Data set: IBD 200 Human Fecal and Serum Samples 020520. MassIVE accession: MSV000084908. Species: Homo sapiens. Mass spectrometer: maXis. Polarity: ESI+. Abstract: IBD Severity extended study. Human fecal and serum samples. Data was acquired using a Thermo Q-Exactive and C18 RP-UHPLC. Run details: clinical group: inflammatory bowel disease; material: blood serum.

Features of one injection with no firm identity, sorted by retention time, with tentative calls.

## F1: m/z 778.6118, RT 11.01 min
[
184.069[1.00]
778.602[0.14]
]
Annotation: Best ion formula, uncertain: C46H84NO8+. This scan alone may not settle the call. Some main peaks are unassigned, so the spectrum may be mixed.

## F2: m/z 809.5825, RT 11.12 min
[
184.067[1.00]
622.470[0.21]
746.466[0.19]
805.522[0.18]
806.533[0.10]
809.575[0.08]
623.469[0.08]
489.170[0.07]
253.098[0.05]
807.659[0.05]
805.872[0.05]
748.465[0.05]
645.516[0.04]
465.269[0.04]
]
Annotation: Best ion formula, uncertain: C46H83NO8P+. What was isolated is the M+1 isotope of that ion.

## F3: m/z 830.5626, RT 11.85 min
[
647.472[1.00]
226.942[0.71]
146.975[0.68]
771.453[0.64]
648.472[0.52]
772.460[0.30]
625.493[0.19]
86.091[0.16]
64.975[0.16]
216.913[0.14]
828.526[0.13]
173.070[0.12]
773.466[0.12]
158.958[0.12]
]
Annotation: Best ion formula, uncertain: C46H82NNaO8P+. This scan alone may not settle the call.

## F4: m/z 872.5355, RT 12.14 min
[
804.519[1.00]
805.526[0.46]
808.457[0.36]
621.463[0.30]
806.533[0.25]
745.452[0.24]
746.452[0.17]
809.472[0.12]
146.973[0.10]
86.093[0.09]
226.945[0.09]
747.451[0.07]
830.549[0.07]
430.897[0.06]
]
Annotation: Best ion formula, uncertain: C47H80NNaO10P+. Another ion of the same compound would help confirm this. Confidence 0.56.

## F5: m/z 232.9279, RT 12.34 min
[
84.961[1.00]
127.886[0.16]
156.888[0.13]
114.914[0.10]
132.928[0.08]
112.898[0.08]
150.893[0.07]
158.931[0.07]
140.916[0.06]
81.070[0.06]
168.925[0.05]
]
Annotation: Likely inorganic or metal-containing ion. Confidence 0.80.

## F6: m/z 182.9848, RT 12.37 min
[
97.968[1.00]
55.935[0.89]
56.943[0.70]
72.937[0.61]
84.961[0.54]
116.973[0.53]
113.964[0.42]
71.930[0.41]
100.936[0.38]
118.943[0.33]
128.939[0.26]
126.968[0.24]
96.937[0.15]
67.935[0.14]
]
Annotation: Likely inorganic or metal-containing ion. Confidence 0.80.

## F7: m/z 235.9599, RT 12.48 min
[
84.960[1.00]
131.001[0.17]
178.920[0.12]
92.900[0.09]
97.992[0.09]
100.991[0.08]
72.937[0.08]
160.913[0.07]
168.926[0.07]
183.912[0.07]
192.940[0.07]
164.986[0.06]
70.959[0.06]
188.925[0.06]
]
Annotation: Likely inorganic or metal-containing ion. Confidence 0.65.
